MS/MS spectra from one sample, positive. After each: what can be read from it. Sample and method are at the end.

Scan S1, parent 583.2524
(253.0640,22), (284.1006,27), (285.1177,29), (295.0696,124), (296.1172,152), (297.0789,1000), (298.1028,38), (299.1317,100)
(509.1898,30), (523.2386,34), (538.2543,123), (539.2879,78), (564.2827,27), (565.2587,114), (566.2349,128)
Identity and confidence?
Ion formula probably C33H35N4O6+. This scan alone may not settle the call. It comes off at 143 s.

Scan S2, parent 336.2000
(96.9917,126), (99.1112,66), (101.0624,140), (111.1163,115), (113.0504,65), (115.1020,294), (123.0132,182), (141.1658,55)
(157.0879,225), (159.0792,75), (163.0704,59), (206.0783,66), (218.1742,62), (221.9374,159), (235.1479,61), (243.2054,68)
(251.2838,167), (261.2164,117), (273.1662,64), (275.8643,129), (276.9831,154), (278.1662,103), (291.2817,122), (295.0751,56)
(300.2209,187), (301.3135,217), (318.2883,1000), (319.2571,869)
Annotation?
The ion is C15H30NO7+. This ion alone may not settle the call. Some main peaks are unassigned, so the spectrum may be mixed. It comes off at 32 s.

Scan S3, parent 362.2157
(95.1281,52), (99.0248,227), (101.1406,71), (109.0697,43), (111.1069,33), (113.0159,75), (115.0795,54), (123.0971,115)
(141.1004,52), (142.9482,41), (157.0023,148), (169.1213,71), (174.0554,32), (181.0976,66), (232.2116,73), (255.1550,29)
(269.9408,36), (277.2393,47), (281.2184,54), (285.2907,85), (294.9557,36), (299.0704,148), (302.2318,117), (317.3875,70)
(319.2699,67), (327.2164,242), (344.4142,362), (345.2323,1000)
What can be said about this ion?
The ion is C17H32NO7+. This scan alone may not settle the call. Some main peaks are unassigned, so the spectrum may be mixed. It comes off at 35 s.

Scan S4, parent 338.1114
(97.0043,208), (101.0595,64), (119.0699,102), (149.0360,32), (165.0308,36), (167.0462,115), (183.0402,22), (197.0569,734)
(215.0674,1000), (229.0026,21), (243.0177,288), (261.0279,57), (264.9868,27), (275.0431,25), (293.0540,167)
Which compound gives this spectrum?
Neutral losses: C2H7N to 293.0540. Fragments with one fitting formula: 119.0699 C5H11O3+, 101.0595 C5H9O2+. No formula scored well. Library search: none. It comes off at 143 s.

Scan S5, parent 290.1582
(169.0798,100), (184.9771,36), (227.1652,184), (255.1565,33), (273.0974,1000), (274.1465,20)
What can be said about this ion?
The ion is C13H24NO6+. This scan alone may not settle the call. Some main peaks are unassigned, so the spectrum may be mixed. It comes off at 36 s.

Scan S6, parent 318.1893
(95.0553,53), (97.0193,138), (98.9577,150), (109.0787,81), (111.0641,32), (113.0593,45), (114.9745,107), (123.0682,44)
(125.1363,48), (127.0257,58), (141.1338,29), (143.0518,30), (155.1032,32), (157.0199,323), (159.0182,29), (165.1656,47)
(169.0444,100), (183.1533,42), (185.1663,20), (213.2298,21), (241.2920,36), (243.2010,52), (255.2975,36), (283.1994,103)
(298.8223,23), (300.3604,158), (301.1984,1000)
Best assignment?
The ion is C15H28NO6+. This scan alone may not settle the call. Some main peaks are unassigned, so the spectrum may be mixed. It comes off at 18 s.

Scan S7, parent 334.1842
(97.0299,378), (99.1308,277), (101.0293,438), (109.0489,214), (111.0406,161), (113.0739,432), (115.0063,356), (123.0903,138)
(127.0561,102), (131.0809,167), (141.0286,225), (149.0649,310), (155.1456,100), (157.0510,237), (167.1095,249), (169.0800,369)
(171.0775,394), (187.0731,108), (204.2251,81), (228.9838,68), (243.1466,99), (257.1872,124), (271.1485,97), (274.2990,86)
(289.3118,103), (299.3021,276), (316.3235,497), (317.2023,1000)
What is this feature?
Fragments with one fitting formula: 141.0286 C5H5N2O3+, 131.0809 C5H11N2O2+, 109.0489 C3H9O4+. No formula scored well. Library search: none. It comes off at 79 s.

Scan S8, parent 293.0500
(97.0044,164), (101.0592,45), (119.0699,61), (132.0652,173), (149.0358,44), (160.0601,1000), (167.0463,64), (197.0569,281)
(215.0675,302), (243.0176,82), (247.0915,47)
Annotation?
Fragments with one fitting formula: 119.0699 C5H11O3+. No formula scored well. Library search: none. It comes off at 139 s.

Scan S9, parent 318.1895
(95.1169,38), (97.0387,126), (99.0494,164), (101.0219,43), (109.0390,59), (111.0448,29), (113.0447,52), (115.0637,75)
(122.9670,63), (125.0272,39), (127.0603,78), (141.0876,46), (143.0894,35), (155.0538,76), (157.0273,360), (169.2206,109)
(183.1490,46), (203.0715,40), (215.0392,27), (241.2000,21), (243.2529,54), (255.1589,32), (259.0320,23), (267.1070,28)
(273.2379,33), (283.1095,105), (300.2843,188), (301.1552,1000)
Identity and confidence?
The ion is C15H28NO6+. This scan alone may not settle the call. Some main peaks are unassigned, so the spectrum may be mixed. It comes off at 93 s.

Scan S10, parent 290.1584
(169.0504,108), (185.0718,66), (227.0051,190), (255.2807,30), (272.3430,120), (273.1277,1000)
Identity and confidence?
The ion is C13H24NO6+. This scan alone may not settle the call. It comes off at 124 s.

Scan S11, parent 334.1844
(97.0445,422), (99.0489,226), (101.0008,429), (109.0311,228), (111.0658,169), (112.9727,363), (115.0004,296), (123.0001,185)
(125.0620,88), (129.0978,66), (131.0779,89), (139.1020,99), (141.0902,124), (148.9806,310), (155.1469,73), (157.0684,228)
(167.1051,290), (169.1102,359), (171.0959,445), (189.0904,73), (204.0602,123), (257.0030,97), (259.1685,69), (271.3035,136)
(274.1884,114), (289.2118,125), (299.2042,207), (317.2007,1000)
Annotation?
Fragments with one fitting formula: 141.0902 C8H13O2+, 111.0658 C4H7N4+. No formula scored well. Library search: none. It comes off at 28 s.

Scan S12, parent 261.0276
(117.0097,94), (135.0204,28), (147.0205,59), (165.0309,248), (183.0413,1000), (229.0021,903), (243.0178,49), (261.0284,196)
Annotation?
Reads as metal adduct ion. It comes off at 137 s.

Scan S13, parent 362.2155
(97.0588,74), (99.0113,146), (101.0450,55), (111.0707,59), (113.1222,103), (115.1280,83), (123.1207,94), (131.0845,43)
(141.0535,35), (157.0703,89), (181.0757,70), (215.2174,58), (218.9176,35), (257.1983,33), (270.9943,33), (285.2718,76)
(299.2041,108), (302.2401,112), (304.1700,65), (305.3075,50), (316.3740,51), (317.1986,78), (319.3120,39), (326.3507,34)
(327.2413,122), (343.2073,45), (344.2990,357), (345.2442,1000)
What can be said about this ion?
The ion is C17H32NO7+. This scan alone may not settle the call. Some main peaks are unassigned, so the spectrum may be mixed. It comes off at 71 s.

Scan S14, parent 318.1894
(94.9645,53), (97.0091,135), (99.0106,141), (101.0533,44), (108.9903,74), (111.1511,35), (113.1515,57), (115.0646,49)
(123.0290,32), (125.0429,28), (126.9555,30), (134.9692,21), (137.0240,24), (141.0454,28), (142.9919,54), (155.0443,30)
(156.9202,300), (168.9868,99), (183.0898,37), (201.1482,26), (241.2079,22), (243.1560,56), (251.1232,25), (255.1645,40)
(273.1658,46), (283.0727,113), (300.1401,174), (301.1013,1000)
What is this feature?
The ion is C15H28NO6+. This scan alone may not settle the call. Some main peaks are unassigned, so the spectrum may be mixed. It comes off at 43 s.

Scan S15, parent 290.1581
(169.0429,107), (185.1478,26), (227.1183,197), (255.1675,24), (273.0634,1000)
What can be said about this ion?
The ion is C13H24NO6+. This scan alone may not settle the call. Some main peaks are unassigned, so the spectrum may be mixed. It comes off at 73 s.

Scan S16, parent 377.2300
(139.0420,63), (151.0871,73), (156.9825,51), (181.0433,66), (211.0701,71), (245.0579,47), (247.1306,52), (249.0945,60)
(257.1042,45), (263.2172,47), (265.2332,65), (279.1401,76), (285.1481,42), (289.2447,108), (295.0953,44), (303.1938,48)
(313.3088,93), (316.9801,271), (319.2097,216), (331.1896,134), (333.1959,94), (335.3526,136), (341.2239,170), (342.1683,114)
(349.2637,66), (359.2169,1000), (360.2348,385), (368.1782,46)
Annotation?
Ion formula probably C22H33O5+. Some main peaks are unassigned, so the spectrum may be mixed. It comes off at 57 s.

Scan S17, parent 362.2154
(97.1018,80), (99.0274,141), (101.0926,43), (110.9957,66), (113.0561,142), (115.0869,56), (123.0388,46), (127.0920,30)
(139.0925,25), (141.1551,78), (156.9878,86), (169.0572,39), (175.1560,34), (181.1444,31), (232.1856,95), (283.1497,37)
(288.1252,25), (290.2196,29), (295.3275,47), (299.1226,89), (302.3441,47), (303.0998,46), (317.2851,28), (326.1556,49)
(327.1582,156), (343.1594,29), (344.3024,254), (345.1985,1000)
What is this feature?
The ion is C17H32NO7+. This scan alone may not settle the call. Some main peaks are unassigned, so the spectrum may be mixed. It comes off at 109 s.

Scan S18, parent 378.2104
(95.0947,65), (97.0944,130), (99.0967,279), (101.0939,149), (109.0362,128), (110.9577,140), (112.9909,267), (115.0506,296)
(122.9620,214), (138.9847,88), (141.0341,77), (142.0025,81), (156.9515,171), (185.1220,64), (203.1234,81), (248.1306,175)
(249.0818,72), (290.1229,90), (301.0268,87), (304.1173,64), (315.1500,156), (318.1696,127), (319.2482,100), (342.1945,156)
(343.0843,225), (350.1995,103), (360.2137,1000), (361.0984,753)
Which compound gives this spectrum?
Ion formula probably C17H32NO8+. This scan alone may not settle the call. Some main peaks are unassigned, so the spectrum may be mixed. It comes off at 46 s.

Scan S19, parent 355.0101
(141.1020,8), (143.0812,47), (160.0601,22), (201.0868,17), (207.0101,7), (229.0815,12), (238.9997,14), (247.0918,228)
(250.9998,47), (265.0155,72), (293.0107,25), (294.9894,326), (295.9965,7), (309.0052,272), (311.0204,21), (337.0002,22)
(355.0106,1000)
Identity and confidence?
Neutral losses: CH2O2 to 309.0052, C2H4O2 to 294.9894. Fragments with one fitting formula: 143.0812 C6H11N2O2+. No formula scored well. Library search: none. It comes off at 126 s.

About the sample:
Organism or sample type: Homo sapiens
Acquired on: LTQ Velos ETD
Preparation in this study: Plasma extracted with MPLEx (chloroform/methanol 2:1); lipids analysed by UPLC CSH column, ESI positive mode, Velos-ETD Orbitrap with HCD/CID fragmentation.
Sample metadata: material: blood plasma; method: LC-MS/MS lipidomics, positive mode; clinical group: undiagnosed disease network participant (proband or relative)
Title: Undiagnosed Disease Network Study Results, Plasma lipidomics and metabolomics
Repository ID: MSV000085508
